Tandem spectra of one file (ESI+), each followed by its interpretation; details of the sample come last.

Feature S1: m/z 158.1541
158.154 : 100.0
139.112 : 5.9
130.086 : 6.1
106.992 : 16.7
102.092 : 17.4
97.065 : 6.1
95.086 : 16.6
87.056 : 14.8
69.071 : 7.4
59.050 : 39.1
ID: By mass alone: 102.092 C5H12NO+. Elutes at 23.6 min.

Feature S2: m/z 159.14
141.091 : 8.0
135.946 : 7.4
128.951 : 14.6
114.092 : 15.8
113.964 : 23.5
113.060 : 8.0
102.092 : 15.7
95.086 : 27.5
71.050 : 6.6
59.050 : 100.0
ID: Unassigned. Elutes at 24.1 min.

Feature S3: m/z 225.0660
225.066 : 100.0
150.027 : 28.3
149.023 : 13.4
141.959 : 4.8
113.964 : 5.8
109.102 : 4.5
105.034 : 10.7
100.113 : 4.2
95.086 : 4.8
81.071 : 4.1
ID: By mass alone: 109.102 C8H13+. Elutes at 28.2 min.

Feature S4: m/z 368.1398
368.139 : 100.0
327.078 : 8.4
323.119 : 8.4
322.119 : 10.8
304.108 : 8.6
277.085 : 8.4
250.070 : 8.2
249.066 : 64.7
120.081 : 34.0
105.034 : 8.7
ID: By mass alone: 120.081 C8H10N+. Possible markers: 120.081 (phenylalanine immonium). Elutes at 27.9 min.

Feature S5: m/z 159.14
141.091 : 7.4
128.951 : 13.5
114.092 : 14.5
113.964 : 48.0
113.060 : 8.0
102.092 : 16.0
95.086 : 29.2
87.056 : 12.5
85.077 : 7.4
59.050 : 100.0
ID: Unknown. Elutes at 21.4 min.

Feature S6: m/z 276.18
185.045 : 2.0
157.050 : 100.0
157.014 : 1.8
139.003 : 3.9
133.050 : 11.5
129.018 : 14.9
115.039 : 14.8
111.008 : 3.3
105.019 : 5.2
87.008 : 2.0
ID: By mass alone: 133.050 C5H9O4+, 115.039 C5H7O3+, 105.019 C3H5O4+. Elutes at 24.6 min.

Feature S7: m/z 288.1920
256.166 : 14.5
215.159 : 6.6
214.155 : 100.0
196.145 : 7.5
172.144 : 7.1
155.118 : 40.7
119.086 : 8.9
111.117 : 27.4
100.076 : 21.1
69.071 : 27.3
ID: By mass alone: 172.144 C8H18N3O+, 155.118 C8H15N2O+, 119.086 C9H11+, 111.117 C8H15+, 100.076 C5H10NO+. Elutes at 22.5 min.

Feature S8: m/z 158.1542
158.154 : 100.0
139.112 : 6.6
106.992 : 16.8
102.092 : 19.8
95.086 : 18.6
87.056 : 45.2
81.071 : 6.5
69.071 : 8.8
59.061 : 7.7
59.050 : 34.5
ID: By mass alone: 102.092 C5H12NO+. Elutes at 19.7 min.

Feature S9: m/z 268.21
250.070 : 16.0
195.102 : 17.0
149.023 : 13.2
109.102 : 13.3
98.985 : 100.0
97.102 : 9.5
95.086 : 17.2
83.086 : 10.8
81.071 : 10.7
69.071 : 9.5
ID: By mass alone: 109.102 C8H13+, 97.102 C7H13+, 95.086 C7H11+. Elutes at 20.0 min.

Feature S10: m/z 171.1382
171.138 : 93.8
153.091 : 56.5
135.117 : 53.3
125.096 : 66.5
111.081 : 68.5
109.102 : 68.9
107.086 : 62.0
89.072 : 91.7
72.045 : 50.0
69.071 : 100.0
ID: By mass alone: 125.096 C8H13O+, 111.081 C7H11O+, 109.102 C8H13+. Elutes at 26.5 min.

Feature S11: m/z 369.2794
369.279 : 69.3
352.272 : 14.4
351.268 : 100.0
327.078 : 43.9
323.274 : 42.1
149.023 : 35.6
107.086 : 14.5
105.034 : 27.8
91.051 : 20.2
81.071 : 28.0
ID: By mass alone: 107.086 C8H11+. Elutes at 15.9 min.

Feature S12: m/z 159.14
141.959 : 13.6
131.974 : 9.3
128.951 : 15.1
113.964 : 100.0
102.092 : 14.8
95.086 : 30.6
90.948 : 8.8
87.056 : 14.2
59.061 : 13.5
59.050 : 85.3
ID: Not annotated. Elutes at 17.3 min.

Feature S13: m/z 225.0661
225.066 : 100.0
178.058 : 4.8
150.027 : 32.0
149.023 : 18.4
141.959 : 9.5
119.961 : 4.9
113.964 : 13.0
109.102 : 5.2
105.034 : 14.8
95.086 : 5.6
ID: By mass alone: 109.102 C8H13+. Elutes at 24.9 min.

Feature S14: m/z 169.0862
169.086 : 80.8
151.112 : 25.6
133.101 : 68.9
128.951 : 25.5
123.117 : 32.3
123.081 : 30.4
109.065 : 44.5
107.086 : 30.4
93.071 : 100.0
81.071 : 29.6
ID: By mass alone: 123.081 C8H11O+, 109.065 C7H9O+, 107.086 C8H11+. Elutes at 28.7 min.

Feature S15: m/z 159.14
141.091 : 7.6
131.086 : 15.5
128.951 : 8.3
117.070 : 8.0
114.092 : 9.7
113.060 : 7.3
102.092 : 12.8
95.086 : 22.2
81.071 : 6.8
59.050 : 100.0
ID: Not annotated. Elutes at 28.7 min.

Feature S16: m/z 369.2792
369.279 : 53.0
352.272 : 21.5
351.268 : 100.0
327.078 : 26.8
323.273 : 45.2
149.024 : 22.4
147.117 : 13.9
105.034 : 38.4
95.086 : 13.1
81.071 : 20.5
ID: By mass alone: 147.117 C11H15+, 95.086 C7H11+. Elutes at 16.8 min.

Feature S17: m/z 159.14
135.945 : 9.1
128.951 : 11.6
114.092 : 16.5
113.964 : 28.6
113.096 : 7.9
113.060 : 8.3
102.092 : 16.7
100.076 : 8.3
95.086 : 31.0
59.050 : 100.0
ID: By mass alone: 113.096 C7H13O+. Elutes at 23.1 min.

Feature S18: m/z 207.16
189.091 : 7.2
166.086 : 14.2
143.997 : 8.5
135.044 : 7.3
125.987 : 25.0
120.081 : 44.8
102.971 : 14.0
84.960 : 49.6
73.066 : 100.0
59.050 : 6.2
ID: By mass alone: 120.081 C8H10N+. Possible markers: 120.081 (phenylalanine immonium). Elutes at 26.5 min.

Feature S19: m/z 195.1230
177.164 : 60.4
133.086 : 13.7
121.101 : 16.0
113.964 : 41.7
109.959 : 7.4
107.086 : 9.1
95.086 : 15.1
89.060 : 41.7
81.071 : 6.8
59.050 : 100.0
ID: By mass alone: 133.086 C6H13O3+, 89.060 C4H9O2+. Possible markers: 89.060 (polyethylene glycol unit). Elutes at 25.2 min.

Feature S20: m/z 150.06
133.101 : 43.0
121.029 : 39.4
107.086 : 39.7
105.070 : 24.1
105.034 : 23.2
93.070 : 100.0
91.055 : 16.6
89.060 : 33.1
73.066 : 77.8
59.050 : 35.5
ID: By mass alone: 89.060 C4H9O2+. Possible markers: 89.060 (polyethylene glycol unit). Elutes at 29.6 min.

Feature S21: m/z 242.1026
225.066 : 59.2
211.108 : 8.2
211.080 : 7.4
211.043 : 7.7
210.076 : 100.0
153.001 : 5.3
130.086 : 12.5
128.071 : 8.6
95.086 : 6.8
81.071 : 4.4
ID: By mass alone: 130.086 C6H12NO2+, 128.071 C6H10NO2+, 95.086 C7H11+. Elutes at 26.4 min.

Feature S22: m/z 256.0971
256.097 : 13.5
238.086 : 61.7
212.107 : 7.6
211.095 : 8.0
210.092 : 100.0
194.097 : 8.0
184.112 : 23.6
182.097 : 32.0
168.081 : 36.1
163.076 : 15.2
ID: Unknown. Elutes at 27.6 min.

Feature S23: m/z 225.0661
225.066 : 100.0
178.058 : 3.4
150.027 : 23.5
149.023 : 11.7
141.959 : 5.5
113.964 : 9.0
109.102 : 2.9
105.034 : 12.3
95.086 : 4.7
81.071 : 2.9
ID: By mass alone: 109.102 C8H13+, 95.086 C7H11+. Elutes at 18.8 min.

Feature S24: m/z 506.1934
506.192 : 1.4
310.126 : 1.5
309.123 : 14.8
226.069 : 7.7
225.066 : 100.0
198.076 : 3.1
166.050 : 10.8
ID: No annotation. Elutes at 26.9 min.

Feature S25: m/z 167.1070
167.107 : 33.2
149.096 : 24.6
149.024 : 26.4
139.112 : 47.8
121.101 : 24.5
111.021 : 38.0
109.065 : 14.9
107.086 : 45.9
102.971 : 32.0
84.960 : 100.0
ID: By mass alone: 149.096 C10H13O+, 139.112 C9H15O+, 121.101 C9H13+, 109.065 C7H9O+, 107.086 C8H11+. Elutes at 28.0 min.

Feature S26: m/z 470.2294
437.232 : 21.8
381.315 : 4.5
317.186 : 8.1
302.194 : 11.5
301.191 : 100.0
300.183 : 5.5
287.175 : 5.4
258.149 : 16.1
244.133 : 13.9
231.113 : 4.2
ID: Unknown. Elutes at 29.7 min.

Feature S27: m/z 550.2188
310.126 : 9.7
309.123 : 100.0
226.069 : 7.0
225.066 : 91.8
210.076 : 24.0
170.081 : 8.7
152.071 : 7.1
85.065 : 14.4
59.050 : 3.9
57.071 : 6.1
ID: By mass alone: 170.081 C8H12NO3+, 152.071 C8H10NO2+, 85.065 C5H9O+. Elutes at 29.6 min.

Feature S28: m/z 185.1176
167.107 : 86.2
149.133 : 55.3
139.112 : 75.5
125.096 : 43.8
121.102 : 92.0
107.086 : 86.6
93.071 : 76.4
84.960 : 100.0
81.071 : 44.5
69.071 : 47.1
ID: By mass alone: 167.107 C10H15O2+, 139.112 C9H15O+, 125.096 C8H13O+, 121.102 C9H13+, 107.086 C8H11+, 93.071 C7H9+. Elutes at 28.4 min.

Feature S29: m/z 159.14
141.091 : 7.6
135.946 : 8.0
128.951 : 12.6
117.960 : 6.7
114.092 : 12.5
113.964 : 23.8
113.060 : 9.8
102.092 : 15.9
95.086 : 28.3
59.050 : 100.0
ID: Unassigned. Elutes at 24.8 min.

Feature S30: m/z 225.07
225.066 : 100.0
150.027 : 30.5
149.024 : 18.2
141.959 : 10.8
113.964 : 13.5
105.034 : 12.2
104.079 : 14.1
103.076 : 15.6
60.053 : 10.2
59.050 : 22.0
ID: Unknown. Elutes at 23.6 min.

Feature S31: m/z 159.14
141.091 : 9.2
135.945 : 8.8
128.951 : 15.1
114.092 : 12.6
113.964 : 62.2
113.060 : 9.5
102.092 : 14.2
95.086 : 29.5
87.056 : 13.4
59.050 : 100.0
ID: No confident match or formula. Elutes at 20.7 min.

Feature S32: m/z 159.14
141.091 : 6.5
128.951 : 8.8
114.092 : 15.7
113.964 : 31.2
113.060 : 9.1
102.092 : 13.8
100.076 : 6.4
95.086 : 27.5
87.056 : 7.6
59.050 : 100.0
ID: No annotation. Elutes at 22.4 min.

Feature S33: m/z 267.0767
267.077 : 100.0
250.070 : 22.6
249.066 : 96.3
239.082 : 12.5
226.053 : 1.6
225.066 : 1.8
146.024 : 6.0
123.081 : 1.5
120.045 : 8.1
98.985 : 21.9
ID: No confident match or formula. Elutes at 29.0 min.

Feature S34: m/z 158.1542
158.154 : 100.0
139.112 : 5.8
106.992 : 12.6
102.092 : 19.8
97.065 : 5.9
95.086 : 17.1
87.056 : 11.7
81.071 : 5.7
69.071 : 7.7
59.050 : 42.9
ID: By mass alone: 102.092 C5H12NO+. Elutes at 24.8 min.

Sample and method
Species: Aspergillus terreus
MS platform: Q Exactive
Dataset: FAC-MS A terreus
Keywords: FAC-MS
